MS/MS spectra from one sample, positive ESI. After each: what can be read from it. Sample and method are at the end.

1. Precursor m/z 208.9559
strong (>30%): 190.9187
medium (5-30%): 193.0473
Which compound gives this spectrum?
Likely inorganic or metal-containing ion. (p = 0.65). Retention time: 4 s. Collision energy 35.

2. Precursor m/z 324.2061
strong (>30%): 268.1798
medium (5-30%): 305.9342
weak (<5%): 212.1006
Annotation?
Ion formula probably C20H26N3O+. (p = 0.68). Retention time: 4 s. Collision energy 35.
Fragment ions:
  268.1798: C17H22N3+ loss of C3H4O

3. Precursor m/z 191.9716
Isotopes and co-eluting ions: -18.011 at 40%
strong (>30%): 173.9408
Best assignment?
Likely inorganic or metal-containing ion. (p = 0.65). Retention time: 10 s. Collision energy 35.

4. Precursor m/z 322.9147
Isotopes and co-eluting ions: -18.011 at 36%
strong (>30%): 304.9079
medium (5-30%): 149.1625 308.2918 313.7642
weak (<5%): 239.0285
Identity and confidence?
Likely inorganic or metal-containing ion. (p = 0.65). Retention time: 10 s. Collision energy 35.

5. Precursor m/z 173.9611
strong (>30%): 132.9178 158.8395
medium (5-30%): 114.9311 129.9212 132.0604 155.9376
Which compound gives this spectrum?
Likely inorganic or metal-containing ion. (p = 0.65) The spectrum may be mixed. Retention time: 11 s. Collision energy 35.

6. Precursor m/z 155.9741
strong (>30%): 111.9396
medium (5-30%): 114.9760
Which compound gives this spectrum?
Likely inorganic or metal-containing ion. (p = 0.65). Retention time: 13 s. Collision energy 35.

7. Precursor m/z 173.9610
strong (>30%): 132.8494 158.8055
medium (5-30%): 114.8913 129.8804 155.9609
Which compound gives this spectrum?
Likely inorganic or metal-containing ion. (p = 0.65). Retention time: 18 s. Collision energy 35.

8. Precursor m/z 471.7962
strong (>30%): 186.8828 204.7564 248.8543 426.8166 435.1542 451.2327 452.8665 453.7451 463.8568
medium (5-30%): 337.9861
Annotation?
Likely inorganic or metal-containing ion. (p = 0.65). Retention time: 56 s. Collision energy 35.

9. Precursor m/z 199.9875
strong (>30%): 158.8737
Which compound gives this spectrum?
Likely inorganic or metal-containing ion. (p = 0.65). Retention time: 307 s. Collision energy 35.

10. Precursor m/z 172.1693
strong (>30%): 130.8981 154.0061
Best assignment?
Ion formula probably C10H22NO+. Much of the strong signal is not assigned to this ion. Retention time: 307 s. Collision energy 35.

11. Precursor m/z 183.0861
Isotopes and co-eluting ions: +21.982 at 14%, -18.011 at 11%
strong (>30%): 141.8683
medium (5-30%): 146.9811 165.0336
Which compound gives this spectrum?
Ion formula probably C6H15O6+. Much of the strong signal is not assigned to this ion. Retention time: 309 s. Collision energy 35.

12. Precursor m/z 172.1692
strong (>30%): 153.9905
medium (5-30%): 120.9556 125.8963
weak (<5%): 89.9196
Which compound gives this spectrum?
Ion formula probably C10H22NO+. Much of the strong signal is not assigned to this ion. The spectrum may be mixed. Retention time: 311 s. Collision energy 35.

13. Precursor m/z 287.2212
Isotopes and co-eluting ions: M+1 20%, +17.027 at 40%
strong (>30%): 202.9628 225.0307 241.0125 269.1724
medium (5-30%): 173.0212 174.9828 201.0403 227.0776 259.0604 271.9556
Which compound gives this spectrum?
Ion formula probably C16H31O4+. This scan alone may not settle the call. Much of the strong signal is not assigned to this ion. Retention time: 314 s. Collision energy 35.

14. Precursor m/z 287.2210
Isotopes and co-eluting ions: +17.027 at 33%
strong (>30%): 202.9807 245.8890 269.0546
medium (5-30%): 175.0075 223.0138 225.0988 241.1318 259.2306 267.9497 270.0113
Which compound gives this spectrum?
Ion formula probably C16H31O4+. This scan alone may not settle the call. Much of the strong signal is not assigned to this ion. Retention time: 316 s. Collision energy 35.

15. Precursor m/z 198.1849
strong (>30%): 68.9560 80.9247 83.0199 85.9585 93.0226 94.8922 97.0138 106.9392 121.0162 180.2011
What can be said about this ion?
No annotation. Retention time: 317 s. Collision energy 35.

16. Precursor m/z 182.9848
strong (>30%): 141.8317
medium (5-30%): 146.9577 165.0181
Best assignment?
Likely inorganic or metal-containing ion. (p = 0.65) The spectrum may be mixed. Retention time: 320 s. Collision energy 35.

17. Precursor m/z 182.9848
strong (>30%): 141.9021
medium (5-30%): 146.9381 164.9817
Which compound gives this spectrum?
Likely inorganic or metal-containing ion. (p = 0.65) The spectrum may be mixed. Retention time: 322 s. Collision energy 35.

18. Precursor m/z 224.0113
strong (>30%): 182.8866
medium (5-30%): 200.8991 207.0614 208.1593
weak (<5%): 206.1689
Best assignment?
Likely inorganic or metal-containing ion. (p = 0.80) The spectrum may be mixed. Retention time: 323 s. Collision energy 35.

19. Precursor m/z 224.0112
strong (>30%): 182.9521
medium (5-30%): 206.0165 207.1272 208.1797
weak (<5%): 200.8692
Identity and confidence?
Likely inorganic or metal-containing ion. This scan alone may not settle the call. (p = 0.78) The spectrum may be mixed. Retention time: 324 s. Collision energy 35.

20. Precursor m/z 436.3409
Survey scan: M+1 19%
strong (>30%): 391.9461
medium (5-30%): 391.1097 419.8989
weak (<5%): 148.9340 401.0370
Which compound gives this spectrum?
Ion formula probably C26H46NO4+. This scan alone may not settle the call. Much of the strong signal is not assigned to this ion. Retention time: 334 s. Collision energy 35.

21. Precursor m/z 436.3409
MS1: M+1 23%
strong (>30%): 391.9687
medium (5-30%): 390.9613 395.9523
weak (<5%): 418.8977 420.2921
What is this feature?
Ion formula probably C26H46NO4+. This scan alone may not settle the call. Much of the strong signal is not assigned to this ion. Retention time: 336 s. Collision energy 35.

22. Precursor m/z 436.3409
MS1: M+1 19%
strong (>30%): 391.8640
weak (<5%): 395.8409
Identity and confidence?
Ion formula probably C26H46NO4+. This scan alone may not settle the call. Much of the strong signal is not assigned to this ion. Retention time: 338 s. Collision energy 35.

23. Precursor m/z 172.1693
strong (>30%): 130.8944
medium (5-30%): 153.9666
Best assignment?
Ion formula probably C10H22NO+. Much of the strong signal is not assigned to this ion. Retention time: 346 s. Collision energy 35.

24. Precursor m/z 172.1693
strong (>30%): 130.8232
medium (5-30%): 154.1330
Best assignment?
Ion formula probably C10H22NO+. Much of the strong signal is not assigned to this ion. Retention time: 348 s. Collision energy 35.

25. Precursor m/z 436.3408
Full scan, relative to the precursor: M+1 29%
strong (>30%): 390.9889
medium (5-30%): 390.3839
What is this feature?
Ion formula probably C26H46NO4+. This scan alone may not settle the call. Much of the strong signal is not assigned to this ion. Retention time: 350 s. Collision energy 35.

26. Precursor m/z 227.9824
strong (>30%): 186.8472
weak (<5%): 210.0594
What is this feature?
Likely inorganic or metal-containing ion. (p = 0.65). Retention time: 352 s. Collision energy 35.

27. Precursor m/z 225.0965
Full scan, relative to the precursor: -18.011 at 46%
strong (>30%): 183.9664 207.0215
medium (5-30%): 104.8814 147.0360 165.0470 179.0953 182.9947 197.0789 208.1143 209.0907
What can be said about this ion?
Ion formula probably C8H17O7+. This ion alone may not settle the call. Much of the strong signal is not assigned to this ion. Retention time: 353 s. Collision energy 35.

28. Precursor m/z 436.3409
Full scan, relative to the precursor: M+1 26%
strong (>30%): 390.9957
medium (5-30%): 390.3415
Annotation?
Ion formula probably C26H46NO4+. This scan alone may not settle the call. Much of the strong signal is not assigned to this ion. Retention time: 354 s. Collision energy 35.

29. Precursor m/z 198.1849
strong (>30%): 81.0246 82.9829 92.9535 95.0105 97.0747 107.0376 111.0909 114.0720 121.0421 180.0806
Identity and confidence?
Ion formula probably C12H24NO+. This scan alone may not settle the call. Much of the strong signal is not assigned to this ion. Retention time: 355 s. Collision energy 35.

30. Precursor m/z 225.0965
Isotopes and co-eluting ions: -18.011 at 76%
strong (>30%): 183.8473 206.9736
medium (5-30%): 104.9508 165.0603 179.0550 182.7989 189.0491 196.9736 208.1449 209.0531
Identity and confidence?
Ion formula probably C8H17O7+. This ion alone may not settle the call. Much of the strong signal is not assigned to this ion. Retention time: 355 s. Collision energy 35.

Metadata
Listed for the study as a whole: Petroselinum crispum, blank sample
Instrument: LTQ-FT (Thermo Fisher Scientific)
This injection: tissue: shoot; cultivar: Paramount; treatment: greenhouse grown, 34S labeled
Project: LC-MS analysis of parsley
